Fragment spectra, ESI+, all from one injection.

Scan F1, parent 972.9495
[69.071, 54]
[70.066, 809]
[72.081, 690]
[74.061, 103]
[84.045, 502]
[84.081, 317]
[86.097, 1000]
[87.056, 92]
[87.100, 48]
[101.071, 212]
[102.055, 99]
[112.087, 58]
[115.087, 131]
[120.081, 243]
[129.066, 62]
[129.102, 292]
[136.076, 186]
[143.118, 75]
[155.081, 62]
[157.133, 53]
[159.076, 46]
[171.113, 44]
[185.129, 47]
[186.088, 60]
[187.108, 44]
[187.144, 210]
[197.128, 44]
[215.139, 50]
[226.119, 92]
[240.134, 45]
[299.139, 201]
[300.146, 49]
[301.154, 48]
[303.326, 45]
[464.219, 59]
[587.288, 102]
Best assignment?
Small ions: 136.076 C8H10NO+, 129.102 C6H13N2O+, 129.066 C5H9N2O2+, 120.081 C8H10N+, 115.087 C5H11N2O+, 112.087 C5H10N3+, 102.055 C4H8NO2+, 101.071 C4H9N2O+, 87.056 C3H7N2O+, 86.097 C5H12N+, 84.081 C5H10N+, 84.045 C4H6NO+, 74.061 C3H8NO+, 72.081 C4H10N+, 70.066 C4H8N+, 69.071 C5H9+. Elutes at 10.3 min.

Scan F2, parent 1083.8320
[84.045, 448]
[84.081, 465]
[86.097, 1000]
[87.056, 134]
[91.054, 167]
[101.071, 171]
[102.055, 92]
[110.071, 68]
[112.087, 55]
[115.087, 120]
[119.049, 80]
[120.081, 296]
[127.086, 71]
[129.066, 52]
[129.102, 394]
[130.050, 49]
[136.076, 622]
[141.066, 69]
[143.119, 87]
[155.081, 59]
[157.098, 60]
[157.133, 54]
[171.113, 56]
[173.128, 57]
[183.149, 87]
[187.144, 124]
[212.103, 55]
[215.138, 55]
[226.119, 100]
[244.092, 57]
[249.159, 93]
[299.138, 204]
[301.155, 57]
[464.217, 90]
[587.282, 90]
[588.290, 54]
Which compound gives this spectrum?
Small ions: 157.098 C7H13N2O2+, 143.119 C7H15N2O+, 141.066 C6H9N2O2+, 136.076 C8H10NO+, 129.102 C6H13N2O+, 120.081 C8H10N+, 119.049 C8H7O+, 115.087 C5H11N2O+, 102.055 C4H8NO2+, 101.071 C4H9N2O+, 91.054 C7H7+, 87.056 C3H7N2O+, 86.097 C5H12N+, 84.081 C5H10N+, 84.045 C4H6NO+. Elutes at 10.3 min.

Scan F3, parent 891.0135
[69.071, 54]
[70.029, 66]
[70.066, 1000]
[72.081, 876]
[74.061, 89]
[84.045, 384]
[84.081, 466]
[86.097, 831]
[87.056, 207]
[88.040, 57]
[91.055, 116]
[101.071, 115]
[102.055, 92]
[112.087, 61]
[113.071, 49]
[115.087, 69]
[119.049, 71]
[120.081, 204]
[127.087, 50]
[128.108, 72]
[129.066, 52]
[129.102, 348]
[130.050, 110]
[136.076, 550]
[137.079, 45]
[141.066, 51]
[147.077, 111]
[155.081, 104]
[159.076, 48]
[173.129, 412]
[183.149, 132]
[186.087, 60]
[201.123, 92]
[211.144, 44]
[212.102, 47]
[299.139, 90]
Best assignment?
Small ions: 173.129 C8H17N2O2+, 147.077 C5H11N2O3+, 141.066 C6H9N2O2+, 136.076 C8H10NO+, 130.050 C5H8NO3+, 129.102 C6H13N2O+, 128.108 C7H14NO+, 127.087 C6H11N2O+, 120.081 C8H10N+, 115.087 C5H11N2O+, 112.087 C5H10N3+, 102.055 C4H8NO2+, 101.071 C4H9N2O+, 91.055 C7H7+, 88.040 C3H6NO2+, 87.056 C3H7N2O+, 86.097 C5H12N+, 84.081 C5H10N+, 84.045 C4H6NO+, 74.061 C3H8NO+, 72.081 C4H10N+, 70.066 C4H8N+, 70.029 C3H4NO+. Elutes at 10.3 min.

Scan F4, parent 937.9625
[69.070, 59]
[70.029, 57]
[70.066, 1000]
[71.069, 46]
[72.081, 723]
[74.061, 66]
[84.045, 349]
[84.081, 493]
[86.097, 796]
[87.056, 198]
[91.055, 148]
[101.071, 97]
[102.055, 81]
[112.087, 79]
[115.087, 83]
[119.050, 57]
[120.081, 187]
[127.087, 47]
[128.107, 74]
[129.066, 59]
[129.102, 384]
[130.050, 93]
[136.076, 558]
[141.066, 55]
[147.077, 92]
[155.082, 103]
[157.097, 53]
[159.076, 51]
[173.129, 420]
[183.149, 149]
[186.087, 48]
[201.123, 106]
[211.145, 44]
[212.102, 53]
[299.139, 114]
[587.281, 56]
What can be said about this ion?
Small ions: 173.129 C8H17N2O2+, 157.097 C7H13N2O2+, 155.082 C7H11N2O2+, 147.077 C5H11N2O3+, 141.066 C6H9N2O2+, 136.076 C8H10NO+, 129.102 C6H13N2O+, 129.066 C5H9N2O2+, 128.107 C7H14NO+, 120.081 C8H10N+, 115.087 C5H11N2O+, 112.087 C5H10N3+, 102.055 C4H8NO2+, 101.071 C4H9N2O+, 91.055 C7H7+, 87.056 C3H7N2O+, 86.097 C5H12N+, 84.081 C5H10N+, 84.045 C4H6NO+, 74.061 C3H8NO+, 72.081 C4H10N+, 70.066 C4H8N+, 70.029 C3H4NO+, 69.070 C5H9+. Elutes at 10.4 min.

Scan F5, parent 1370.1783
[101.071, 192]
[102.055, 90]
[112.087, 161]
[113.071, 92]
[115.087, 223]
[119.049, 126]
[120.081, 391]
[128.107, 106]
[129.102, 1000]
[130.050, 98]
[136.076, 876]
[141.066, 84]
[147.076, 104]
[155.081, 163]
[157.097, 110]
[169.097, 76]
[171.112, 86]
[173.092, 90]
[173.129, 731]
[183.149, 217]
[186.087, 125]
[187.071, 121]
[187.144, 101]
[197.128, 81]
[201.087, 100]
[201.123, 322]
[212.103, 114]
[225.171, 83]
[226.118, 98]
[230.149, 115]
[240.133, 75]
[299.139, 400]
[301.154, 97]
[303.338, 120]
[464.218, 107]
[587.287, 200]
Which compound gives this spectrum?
Small ions: 173.129 C8H17N2O2+, 173.092 C7H13N2O3+, 169.097 C8H13N2O2+, 157.097 C7H13N2O2+, 136.076 C8H10NO+, 129.102 C6H13N2O+, 128.107 C7H14NO+, 120.081 C8H10N+, 119.049 C8H7O+, 115.087 C5H11N2O+, 113.071 C5H9N2O+, 112.087 C5H10N3+, 102.055 C4H8NO2+, 101.071 C4H9N2O+. Elutes at 10.4 min.

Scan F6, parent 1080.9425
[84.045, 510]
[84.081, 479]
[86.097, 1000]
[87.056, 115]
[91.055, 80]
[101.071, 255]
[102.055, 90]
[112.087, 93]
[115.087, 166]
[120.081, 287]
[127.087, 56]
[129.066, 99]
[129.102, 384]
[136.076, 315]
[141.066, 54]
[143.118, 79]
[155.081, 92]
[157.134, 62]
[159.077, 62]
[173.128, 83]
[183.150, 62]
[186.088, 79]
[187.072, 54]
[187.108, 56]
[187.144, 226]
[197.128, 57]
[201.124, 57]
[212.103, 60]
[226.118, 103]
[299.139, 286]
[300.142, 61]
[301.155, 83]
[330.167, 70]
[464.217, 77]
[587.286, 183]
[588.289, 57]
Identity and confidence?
Small ions: 159.077 C6H11N2O3+, 157.134 C8H17N2O+, 141.066 C6H9N2O2+, 136.076 C8H10NO+, 129.102 C6H13N2O+, 129.066 C5H9N2O2+, 127.087 C6H11N2O+, 120.081 C8H10N+, 115.087 C5H11N2O+, 112.087 C5H10N3+, 102.055 C4H8NO2+, 101.071 C4H9N2O+, 91.055 C7H7+, 87.056 C3H7N2O+, 86.097 C5H12N+, 84.081 C5H10N+, 84.045 C4H6NO+. Elutes at 10.4 min.

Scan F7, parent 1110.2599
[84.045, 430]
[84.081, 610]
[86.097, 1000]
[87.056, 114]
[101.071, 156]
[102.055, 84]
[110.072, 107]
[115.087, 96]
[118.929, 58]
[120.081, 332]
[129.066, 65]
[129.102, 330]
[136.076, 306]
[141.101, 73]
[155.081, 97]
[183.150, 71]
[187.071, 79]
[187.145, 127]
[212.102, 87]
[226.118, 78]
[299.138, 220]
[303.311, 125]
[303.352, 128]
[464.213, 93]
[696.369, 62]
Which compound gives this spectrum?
Small ions: 136.076 C8H10NO+, 129.102 C6H13N2O+, 129.066 C5H9N2O2+, 120.081 C8H10N+, 115.087 C5H11N2O+, 110.072 C5H8N3+, 102.055 C4H8NO2+, 101.071 C4H9N2O+, 87.056 C3H7N2O+, 86.097 C5H12N+, 84.081 C5H10N+, 84.045 C4H6NO+. Elutes at 10.4 min.

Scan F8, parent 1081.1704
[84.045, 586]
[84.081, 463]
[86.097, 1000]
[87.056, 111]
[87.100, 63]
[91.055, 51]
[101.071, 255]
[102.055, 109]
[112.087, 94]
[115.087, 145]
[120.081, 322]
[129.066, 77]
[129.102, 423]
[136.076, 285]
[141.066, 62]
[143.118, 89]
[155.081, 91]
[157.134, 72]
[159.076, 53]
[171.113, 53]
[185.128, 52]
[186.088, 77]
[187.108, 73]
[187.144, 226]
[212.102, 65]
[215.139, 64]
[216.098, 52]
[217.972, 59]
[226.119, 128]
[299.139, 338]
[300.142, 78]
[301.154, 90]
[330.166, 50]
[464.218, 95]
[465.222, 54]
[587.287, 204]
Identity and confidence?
Small ions: 157.134 C8H17N2O+, 143.118 C7H15N2O+, 141.066 C6H9N2O2+, 136.076 C8H10NO+, 129.102 C6H13N2O+, 129.066 C5H9N2O2+, 120.081 C8H10N+, 115.087 C5H11N2O+, 112.087 C5H10N3+, 102.055 C4H8NO2+, 101.071 C4H9N2O+, 91.055 C7H7+, 87.056 C3H7N2O+, 86.097 C5H12N+, 84.081 C5H10N+, 84.045 C4H6NO+. Elutes at 10.4 min.

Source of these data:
Sample origin: Nostoc sp. PCC 7120
Mass spectrometer: Q Exactive HF
Material: cell pellet
Extract: methanol-water (4:1)
Method: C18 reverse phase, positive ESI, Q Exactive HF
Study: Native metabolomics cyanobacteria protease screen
